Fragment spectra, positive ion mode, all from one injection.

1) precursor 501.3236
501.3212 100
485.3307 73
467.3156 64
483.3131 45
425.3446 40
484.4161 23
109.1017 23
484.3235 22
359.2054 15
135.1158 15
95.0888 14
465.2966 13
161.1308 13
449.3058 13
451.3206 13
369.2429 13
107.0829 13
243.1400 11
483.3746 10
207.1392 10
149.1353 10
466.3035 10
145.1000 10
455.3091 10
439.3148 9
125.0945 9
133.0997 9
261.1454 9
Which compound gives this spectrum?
Ion formula probably C30H45O6+. This scan alone may not settle the call. RT 8.1 min.

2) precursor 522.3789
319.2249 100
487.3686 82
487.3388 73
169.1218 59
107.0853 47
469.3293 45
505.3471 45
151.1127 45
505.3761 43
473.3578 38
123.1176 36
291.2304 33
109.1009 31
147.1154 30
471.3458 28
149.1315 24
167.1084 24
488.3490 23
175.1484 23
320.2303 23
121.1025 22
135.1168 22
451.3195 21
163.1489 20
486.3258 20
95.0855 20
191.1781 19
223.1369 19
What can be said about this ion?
Composition C30H52NO6+; not identified further. This scan alone may not settle the call. Confidence 0.95. RT 8.0 min.
Peak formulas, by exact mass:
95.0855 C7H11+
107.0853 C8H11+
109.1009 C8H13+
151.1127 C10H15O+
169.1218 C10H17O2+
291.2304 C19H31O2+
319.2249 C20H31O3+
451.3195 C30H43O3+
469.3293 C30H45O4+
488.3490 C30H48O5+•
505.3761 C30H51NO5+•

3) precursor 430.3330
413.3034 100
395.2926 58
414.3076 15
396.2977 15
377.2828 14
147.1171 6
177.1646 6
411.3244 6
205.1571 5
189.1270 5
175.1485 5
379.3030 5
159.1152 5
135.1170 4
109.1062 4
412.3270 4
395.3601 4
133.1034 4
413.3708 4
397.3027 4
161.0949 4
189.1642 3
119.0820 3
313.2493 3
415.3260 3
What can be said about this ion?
Ranked ion formulas (unconfirmed): C27H44NO3+, score 0.88. Under C27H44NO3+: main product ions: 413.3034 C27H41O3+, 395.2926 C27H39O2+, 377.2828 C27H37O+, 189.1270 C13H17O+, 177.1646 C13H21+. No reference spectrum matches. RT 8.5 min.

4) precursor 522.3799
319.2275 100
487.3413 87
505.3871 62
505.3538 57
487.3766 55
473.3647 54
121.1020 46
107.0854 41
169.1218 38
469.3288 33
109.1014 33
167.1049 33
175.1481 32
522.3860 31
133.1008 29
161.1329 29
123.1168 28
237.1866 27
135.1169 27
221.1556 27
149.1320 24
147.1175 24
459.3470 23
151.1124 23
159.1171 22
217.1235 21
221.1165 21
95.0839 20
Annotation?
Ion formula probably C30H52NO6+. Confidence 0.57. RT 8.0 min.
Peak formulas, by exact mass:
107.0854 C8H11+
109.1014 C8H13+
151.1124 C10H15O+
159.1171 C12H15+
169.1218 C10H17O2+
221.1165 C13H17O3+
319.2275 C20H31O3+
459.3470 C29H47O4+
469.3288 C30H45O4+
487.3413 C30H47O5+
505.3538 C30H49O6+

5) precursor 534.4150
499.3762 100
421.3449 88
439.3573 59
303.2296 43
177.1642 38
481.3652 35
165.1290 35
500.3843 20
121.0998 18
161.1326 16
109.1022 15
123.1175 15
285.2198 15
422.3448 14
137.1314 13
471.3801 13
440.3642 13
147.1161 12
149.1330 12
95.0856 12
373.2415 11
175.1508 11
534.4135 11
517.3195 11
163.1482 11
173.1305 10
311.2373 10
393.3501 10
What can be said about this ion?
C32H56NO5+; most likely C32H52O5 as [M+NH4]+. No structure assigned. Confidence 0.88. RT 8.3 min.
Peak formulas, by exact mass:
95.0856 C7H11+
177.1642 C13H21+
285.2198 C20H29O+
393.3501 C29H45+
421.3449 C30H45O+
439.3573 C30H47O2+
440.3642 C30H48O2+•
481.3652 C32H49O3+
499.3762 C32H51O4+
500.3843 C32H52O4+•
534.4135 C32H56NO5+ (precursor)

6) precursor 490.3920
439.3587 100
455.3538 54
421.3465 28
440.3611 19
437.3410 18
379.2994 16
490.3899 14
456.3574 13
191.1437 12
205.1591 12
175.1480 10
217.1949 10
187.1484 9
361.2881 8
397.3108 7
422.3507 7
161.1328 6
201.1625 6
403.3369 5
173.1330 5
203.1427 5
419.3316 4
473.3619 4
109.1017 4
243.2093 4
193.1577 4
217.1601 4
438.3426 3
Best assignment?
C30H52NO4+; most likely C30H48O4 as [M+NH4]+. No structure assigned. RT 8.4 min.

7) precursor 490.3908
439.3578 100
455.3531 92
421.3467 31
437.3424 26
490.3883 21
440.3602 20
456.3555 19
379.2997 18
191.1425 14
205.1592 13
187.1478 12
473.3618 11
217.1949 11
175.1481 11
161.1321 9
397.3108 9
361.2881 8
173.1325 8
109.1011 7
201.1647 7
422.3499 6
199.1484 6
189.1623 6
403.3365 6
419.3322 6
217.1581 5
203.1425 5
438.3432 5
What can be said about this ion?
C30H52NO4+; most likely C30H48O4 as [M+NH4]+. No structure assigned. Confidence 0.93. RT 8.4 min.
Peak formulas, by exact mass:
109.1011 C8H13+
173.1325 C13H17+
187.1478 C14H19+
191.1425 C13H19O+
199.1484 C15H19+
201.1647 C15H21+
203.1425 C14H19O+
205.1592 C14H21O+
217.1581 C15H21O+
217.1949 C16H25+
361.2881 C27H37+
379.2997 C27H39O+
397.3108 C27H41O2+
419.3322 C30H43O+
437.3424 C30H45O2+
455.3531 C30H47O3+
473.3618 C30H49O4+
490.3883 C30H52NO4+ (precursor)

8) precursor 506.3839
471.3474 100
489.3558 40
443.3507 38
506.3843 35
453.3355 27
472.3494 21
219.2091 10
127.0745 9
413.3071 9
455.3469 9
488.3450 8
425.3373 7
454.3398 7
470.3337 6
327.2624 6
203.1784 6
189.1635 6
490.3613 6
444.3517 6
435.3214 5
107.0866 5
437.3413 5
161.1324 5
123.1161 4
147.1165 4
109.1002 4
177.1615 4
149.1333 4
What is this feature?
Ion formula probably C30H52NO5+. Confidence 0.75. RT 8.0 min.
Peak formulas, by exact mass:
109.1002 C8H13+
127.0745 C7H11O2+
189.1635 C14H21+
203.1784 C15H23+
413.3071 C27H41O3+
443.3507 C29H47O3+
453.3355 C30H45O3+
471.3474 C30H47O4+
489.3558 C30H49O5+
506.3843 C30H52NO5+ (precursor)

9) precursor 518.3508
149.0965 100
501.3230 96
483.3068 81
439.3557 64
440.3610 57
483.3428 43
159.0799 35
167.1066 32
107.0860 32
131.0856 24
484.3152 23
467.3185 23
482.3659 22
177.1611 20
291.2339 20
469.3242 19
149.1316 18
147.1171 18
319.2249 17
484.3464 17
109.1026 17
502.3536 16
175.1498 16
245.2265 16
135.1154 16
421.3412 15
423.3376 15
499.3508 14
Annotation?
Mass differences fit NH3 to 501.3230. Fragments with one fitting formula: 149.0965 C10H13O+, 131.0856 C10H11+, 107.0860 C8H11+. No formula scored well. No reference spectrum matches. RT 8.3 min.

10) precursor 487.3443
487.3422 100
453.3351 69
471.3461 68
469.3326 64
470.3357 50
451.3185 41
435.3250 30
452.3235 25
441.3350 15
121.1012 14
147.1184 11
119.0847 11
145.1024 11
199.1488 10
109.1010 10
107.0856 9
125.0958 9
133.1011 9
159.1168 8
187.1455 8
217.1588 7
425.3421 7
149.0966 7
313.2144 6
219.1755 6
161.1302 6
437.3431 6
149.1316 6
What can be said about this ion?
Composition C30H47O5+; not identified further. RT 8.4 min.

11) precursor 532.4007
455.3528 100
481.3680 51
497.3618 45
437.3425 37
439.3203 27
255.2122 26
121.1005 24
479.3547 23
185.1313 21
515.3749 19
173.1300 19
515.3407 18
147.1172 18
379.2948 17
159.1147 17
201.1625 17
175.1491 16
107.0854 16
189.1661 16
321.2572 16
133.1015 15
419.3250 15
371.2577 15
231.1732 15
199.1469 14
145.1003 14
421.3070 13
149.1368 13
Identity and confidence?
C32H54NO5+; most likely C32H50O5 as [M+NH4]+. No structure assigned. Confidence 0.86. RT 8.1 min.
Peak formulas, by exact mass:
107.0854 C8H11+
145.1003 C11H13+
231.1732 C16H23O+
371.2577 C24H35O3+
437.3425 C30H45O2+
439.3203 C29H43O3+
455.3528 C30H47O3+
497.3618 C32H49O4+
515.3749 C32H51O5+

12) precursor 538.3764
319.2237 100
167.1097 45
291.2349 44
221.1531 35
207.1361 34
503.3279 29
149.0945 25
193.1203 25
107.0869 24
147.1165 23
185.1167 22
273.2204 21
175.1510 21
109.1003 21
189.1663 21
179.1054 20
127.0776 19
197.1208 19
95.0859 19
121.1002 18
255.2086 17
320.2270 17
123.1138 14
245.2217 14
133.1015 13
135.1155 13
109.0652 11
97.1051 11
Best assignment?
Fragments with one fitting formula: 109.1003 C8H13+, 109.0652 C7H9O+, 95.0859 C7H11+. No formula scored well. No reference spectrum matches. RT 8.3 min.

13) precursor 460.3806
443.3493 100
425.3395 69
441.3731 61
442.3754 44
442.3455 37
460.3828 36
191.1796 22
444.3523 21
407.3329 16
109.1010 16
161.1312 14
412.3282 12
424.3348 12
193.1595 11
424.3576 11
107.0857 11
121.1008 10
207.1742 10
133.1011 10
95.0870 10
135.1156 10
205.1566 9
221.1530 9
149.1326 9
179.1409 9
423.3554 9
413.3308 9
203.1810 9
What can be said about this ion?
Ion formula probably C29H50NO3+. Another ion of the same compound would help confirm this. RT 8.3 min.

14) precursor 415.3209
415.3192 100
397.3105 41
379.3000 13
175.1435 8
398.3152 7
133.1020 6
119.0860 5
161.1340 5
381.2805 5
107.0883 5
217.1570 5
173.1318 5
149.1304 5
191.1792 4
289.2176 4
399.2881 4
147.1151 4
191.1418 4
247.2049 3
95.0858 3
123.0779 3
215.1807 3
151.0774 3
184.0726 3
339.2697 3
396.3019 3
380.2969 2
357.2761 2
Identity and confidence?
C27H43O3+; most likely C27H42O3 as [M+H]+. No structure assigned. Confidence 0.80. RT 8.3 min.
Peak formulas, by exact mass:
95.0858 C7H11+
119.0860 C9H11+
173.1318 C13H17+
191.1792 C14H23+
247.2049 C17H27O+
289.2176 C19H29O2+
339.2697 C24H35O+
379.3000 C27H39O+
381.2805 C26H37O2+
397.3105 C27H41O2+
399.2881 C26H39O3+
415.3192 C27H43O3+ (precursor)

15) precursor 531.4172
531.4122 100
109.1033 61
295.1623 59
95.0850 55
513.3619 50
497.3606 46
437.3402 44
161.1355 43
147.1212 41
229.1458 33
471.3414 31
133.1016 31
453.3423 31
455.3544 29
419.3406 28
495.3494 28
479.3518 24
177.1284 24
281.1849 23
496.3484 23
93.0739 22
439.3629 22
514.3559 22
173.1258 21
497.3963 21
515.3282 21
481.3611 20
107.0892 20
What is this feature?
Ion formula probably C32H55N2O4+. Another ion of the same compound would help confirm this. Some main peaks are unassigned, so the spectrum may be mixed. RT 8.4 min.

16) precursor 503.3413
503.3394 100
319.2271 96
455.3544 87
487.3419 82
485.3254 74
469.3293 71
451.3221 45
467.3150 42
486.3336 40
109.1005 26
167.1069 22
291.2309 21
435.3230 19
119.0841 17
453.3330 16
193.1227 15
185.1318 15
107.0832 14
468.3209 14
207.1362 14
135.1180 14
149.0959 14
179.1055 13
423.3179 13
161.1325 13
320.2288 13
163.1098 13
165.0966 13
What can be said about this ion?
Fragments with one fitting formula: 109.1005 C8H13+. No formula scored well. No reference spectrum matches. RT 8.3 min.

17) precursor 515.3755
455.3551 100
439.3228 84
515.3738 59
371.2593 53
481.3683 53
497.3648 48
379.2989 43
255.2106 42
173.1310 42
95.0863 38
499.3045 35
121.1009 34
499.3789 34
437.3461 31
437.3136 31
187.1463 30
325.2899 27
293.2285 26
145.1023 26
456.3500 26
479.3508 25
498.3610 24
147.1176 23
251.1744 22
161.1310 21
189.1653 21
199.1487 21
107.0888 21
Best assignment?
Mass differences fit H2O to 497.3648, C2H4O2 to 455.3551. Fragments with one fitting formula: 95.0863 C7H11+. No formula scored well. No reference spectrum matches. RT 8.5 min.

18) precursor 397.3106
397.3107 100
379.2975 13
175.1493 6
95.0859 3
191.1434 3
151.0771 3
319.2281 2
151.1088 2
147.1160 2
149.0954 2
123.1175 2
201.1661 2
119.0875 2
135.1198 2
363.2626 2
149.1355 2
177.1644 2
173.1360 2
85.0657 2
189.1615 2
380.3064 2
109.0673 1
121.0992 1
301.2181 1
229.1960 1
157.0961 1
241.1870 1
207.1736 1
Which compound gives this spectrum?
Composition C27H41O2+; not identified further. RT 8.3 min.

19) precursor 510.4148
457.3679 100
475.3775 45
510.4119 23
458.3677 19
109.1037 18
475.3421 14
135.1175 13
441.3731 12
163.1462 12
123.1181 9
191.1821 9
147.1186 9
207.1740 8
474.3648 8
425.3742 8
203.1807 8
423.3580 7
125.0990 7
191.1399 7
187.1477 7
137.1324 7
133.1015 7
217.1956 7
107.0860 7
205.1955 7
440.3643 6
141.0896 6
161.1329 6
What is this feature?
Ion formula probably C30H56NO5+. Confidence 0.86. RT 8.1 min.
Peak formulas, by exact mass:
107.0860 C8H11+
137.1324 C10H17+
187.1477 C14H19+
205.1955 C15H25+
207.1740 C14H23O+
217.1956 C16H25+
457.3679 C30H49O3+
475.3775 C30H51O4+
510.4119 C30H56NO5+ (precursor)

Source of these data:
Source given for the study: eudicotyledons
MS platform: Maxis II q-TOF
Study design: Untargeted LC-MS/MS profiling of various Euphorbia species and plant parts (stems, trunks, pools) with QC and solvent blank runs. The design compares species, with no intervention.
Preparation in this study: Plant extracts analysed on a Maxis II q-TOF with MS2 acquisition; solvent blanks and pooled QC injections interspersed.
Project: Various plant parts
Accession: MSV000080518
